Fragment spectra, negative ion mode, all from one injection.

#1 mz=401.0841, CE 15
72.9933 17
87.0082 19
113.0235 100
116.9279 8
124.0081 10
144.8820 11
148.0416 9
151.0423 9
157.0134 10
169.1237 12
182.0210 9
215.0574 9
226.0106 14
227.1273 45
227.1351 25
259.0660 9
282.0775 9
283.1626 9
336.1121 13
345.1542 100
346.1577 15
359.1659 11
Unknown. The spectrum may be mixed. tR 164 s.

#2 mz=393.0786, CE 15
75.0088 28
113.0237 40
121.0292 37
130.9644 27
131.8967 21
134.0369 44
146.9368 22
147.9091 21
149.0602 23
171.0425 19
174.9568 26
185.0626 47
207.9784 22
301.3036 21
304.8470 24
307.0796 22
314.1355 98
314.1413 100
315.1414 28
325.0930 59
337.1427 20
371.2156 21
Precursor loses C3H2O3 to 307.0796. tR 230 s.

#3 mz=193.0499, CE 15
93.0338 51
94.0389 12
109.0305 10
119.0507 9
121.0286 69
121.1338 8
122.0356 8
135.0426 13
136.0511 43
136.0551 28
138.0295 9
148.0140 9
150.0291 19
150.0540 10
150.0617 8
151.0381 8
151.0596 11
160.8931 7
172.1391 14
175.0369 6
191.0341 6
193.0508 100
Ion C10H9O4-, likely [M-H]- of C10H10O4; structure open. tR 179 s.

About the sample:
Acquired on: Waters SYNAPT G2-S
